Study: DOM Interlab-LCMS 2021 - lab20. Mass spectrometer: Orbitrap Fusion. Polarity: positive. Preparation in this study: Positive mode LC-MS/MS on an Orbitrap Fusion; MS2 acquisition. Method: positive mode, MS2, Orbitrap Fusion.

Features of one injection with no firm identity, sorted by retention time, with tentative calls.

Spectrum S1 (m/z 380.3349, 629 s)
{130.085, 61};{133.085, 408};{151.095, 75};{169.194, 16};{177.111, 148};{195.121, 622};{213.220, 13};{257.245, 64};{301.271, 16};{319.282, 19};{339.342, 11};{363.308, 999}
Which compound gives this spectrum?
Likely 3,6,9,12-Tetraoxatetracosan-1-ol, CCCCCCCCCCCCOCCOCCOCCOCCO or a close isomer (C20H42O5, [M+NH4]+). Class: Organooxygen compounds.
Possible structures for C20H42O5 [M+NH4]+ (probability): 77% 3,6,9,12-Tetraoxatetracosan-1-ol, CCCCCCCCCCCCOCCOCCOCCOCCO | 4% 2-[2-[2-[2-(3-methylundecoxy)ethoxy]ethoxy]ethoxy]ethanol, CCCCCCCCC(C)CCOCCOCCOCCOCCO | 19% something else
Fragment ions: 363.308 = C20H43O5+ (NH3 lost) | 195.121 = C8H19O5+ (C12H27N lost) | 151.095 = C6H15O4+

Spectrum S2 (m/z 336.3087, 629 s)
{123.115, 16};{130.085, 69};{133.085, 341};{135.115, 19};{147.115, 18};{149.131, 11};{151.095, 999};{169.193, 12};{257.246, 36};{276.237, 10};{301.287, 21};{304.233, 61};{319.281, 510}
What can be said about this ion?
Likely Triethylene Glycol Monododecyl Ether, CCCCCCCCCCCCOCCOCCOCCO or a close isomer (C18H38O4, [M+NH4]+). Class: Organooxygen compounds.
Possible structures for C18H38O4 [M+NH4]+ (probability): 77% Triethylene Glycol Monododecyl Ether, CCCCCCCCCCCCOCCOCCOCCO | 3% 2-[2-[2-(10-methylundecoxy)ethoxy]ethoxy]ethanol, CC(C)CCCCCCCCCOCCOCCOCCO | 20% something else
Fragment ions: 319.281 = C18H39O4+ (NH3 lost) | 151.095 = C6H15O4+ (C12H27N lost)

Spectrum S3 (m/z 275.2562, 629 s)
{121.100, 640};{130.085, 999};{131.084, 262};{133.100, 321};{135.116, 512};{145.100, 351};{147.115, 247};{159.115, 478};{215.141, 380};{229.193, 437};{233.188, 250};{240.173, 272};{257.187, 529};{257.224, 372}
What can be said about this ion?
Unassigned.

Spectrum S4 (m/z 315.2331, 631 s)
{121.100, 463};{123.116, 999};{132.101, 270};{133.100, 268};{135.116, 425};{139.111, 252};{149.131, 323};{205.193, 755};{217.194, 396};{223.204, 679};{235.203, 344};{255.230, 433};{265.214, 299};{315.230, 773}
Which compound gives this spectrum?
Low-mass fragments fit 139.111 C9H15O+, 123.116 C9H15+.

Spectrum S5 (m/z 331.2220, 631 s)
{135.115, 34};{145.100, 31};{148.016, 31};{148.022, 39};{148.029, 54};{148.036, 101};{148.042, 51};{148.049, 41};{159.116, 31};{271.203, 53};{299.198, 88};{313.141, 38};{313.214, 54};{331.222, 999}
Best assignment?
Composition C19H32NaO3+; not identified further. This ion alone may not settle the call.

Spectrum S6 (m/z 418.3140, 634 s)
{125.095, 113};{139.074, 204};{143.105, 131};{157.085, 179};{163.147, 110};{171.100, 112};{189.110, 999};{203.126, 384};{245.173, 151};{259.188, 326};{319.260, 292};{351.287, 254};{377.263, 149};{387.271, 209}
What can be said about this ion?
Best ion formula, uncertain: C22H44NO6+.
Fragment ions: 387.271 = C21H39O6+ (CH5N lost) | 319.260 = C21H35O2+ (CH9NO4 lost) | 259.188 = C14H27O4+ (C8H17NO2 lost) | 245.173 = C13H25O4+ (C9H19NO2 lost) | 203.126 = C10H19O4+ | 189.110 = C9H17O4+ | 171.100 = C9H15O3+ | 163.147 = C12H19+ | 157.085 = C8H13O3+ | 143.105 = C8H15O2+ | 139.074 = C8H11O2+ | 125.095 = C8H13O+

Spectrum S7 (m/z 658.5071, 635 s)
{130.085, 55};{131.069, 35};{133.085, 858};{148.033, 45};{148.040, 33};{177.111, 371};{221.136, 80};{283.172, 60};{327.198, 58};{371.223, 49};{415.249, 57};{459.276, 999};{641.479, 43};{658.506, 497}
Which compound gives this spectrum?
Ion C33H72NO11+, likely [M+NH4]+ of C33H68O11; structure open.
Possible structures for C33H68O11 [M+NH4]+ (probability): 13% CCCCCCCCCCCC(C)OCCOCCOCCOCCOCCOCCOCCOCCOCCOCCO | 11% C13-Alcohol-10-ethoxylate, CCCCCCCCCCCCCOCCOCCOCCOCCOCCOCCOCCOCCOCCOCCO | 76% something else
Fragment ions: 658.506 = C33H72NO11+ (precursor) | 641.479 = C33H69O11+ (NH3 lost) | 459.276 = C20H43O11+ (C13H29N lost) | 415.249 = C18H39O10+ | 371.223 = C16H35O9+ | 327.198 = C14H31O8+ | 283.172 = C12H27O7+ | 221.136 = C10H21O5+ | 177.111 = C8H17O4+ | 133.085 = C6H13O3+

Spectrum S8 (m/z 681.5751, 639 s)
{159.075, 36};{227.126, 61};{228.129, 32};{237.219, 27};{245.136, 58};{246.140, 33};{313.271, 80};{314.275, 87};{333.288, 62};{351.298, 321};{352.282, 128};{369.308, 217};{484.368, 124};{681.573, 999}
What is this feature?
Low-mass fragments fit 159.075 C6H11N2O3+. Tentative formulas, best first: C40H77N2O6+, score 0.09.

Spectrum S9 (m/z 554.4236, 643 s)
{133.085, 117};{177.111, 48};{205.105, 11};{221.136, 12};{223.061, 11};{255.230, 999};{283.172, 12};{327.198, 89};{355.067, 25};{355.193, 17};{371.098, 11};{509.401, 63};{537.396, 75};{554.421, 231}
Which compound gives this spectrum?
Likely CCCCCCCCCCCCCC(=O)OCCOCCOCCOCCOCCOCCOCCO or a close isomer (C28H56O9, [M+NH4]+). Class: Fatty Acyls.
Possible structures for C28H56O9 [M+NH4]+ (probability): 72% CCCCCCCCCCCCCC(=O)OCCOCCOCCOCCOCCOCCOCCO | 28% something else
Fragment ions: 554.421 = C28H60NO9+ (precursor) | 537.396 = C28H57O9+ (NH3 lost) | 509.401 = C27H57O8+ (CH3NO lost) | 327.198 = C14H31O8+ | 255.230 = C16H31O2+ | 177.111 = C8H17O4+ | 133.085 = C6H13O3+

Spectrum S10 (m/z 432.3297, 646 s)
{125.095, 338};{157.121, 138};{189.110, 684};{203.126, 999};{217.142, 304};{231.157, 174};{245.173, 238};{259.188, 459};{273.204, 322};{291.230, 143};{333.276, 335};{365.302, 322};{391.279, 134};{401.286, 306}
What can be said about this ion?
Ion C23H46NO6+, likely [M+NH4]+ of C23H42O6; structure open.
Fragment ions: 401.286 = C22H41O6+ (CH5N lost) | 333.276 = C22H37O2+ (CH9NO4 lost) | 273.204 = C15H29O4+ (C8H17NO2 lost) | 259.188 = C14H27O4+ (C9H19NO2 lost) | 245.173 = C13H25O4+ (C10H21NO2 lost) | 231.157 = C12H23O4+ | 217.142 = C11H21O4+ | 203.126 = C10H19O4+ | 189.110 = C9H17O4+ | 157.121 = C9H17O2+ | 125.095 = C8H13O+

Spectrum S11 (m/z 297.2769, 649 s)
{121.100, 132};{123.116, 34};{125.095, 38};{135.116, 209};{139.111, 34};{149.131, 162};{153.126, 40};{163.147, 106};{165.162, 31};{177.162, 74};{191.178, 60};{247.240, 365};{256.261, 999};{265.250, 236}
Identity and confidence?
Composition C19H37O2+; not identified further. Class: Fatty Acyls.
Fragment ions: 265.250 = C18H33O+ (CH4O lost) | 247.240 = C18H31+ (CH6O2 lost) | 163.147 = C12H19+ (C7H18O2 lost) | 153.126 = C10H17O+ (C9H20O lost) | 149.131 = C11H17+ (C8H20O2 lost) | 135.116 = C10H15+ (C9H22O2 lost) | 121.100 = C9H13+ (C10H24O2 lost)

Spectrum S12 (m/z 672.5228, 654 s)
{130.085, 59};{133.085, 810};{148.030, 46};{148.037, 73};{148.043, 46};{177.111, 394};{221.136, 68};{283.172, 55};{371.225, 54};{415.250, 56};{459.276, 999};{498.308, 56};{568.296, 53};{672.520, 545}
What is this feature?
Low-mass fragments fit 133.085 C6H13O3+, 130.085 C6H12NO2+. Commonly read as 133.085 (polyethylene glycol unit), though other structures fit.

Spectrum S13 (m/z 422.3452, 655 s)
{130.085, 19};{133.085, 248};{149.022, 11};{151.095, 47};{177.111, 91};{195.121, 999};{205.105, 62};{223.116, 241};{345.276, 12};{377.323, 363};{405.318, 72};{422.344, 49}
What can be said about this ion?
Best ion formula, uncertain: C22H48NO6+.
Fragment ions: 422.344 = C22H48NO6+ (precursor) | 405.318 = C22H45O6+ (NH3 lost) | 377.323 = C21H45O5+ (CH3NO lost) | 223.116 = C9H19O6+ (C13H29N lost) | 205.105 = C9H17O5+ | 195.121 = C8H19O5+ | 151.095 = C6H15O4+

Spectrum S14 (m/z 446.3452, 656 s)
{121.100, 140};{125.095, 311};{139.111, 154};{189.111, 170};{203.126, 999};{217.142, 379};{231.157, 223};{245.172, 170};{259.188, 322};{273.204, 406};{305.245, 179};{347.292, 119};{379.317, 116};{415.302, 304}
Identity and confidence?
Ion C24H48NO6+, likely [M+NH4]+ of C24H44O6; structure open.
Fragment ions: 415.302 = C23H43O6+ (CH5N lost) | 347.292 = C23H39O2+ (CH9NO4 lost) | 273.204 = C15H29O4+ (C9H19NO2 lost) | 259.188 = C14H27O4+ (C10H21NO2 lost) | 245.172 = C13H25O4+ | 231.157 = C12H23O4+ | 217.142 = C11H21O4+ | 203.126 = C10H19O4+ | 189.111 = C9H17O4+ | 139.111 = C9H15O+ | 125.095 = C8H13O+ | 121.100 = C9H13+

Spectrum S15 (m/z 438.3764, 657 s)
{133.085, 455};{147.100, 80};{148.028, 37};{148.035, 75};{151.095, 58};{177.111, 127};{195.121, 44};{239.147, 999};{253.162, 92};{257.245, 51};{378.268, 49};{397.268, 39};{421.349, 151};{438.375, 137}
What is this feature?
Ion C23H52NO6+, likely [M+NH4]+ of C23H48O6; structure open. Class: Organooxygen compounds.
Possible structures for C23H48O6 [M+NH4]+ (probability): 16% 2-[2-[2-[2-(2-tridecoxyethoxy)ethoxy]ethoxy]ethoxy]ethanol, CCCCCCCCCCCCCOCCOCCOCCOCCOCCO | 12% CCCCCCCCCCCC(C)OCCOCCOCCOCCOCCO (in silico) | 72% something else
Fragment ions: 438.375 = C23H52NO6+ (precursor) | 421.349 = C23H49O6+ (NH3 lost) | 253.162 = C11H25O6+ (C12H27N lost) | 239.147 = C10H23O6+ (C13H29N lost) | 195.121 = C8H19O5+ | 151.095 = C6H15O4+ | 147.100 = C7H15O3+
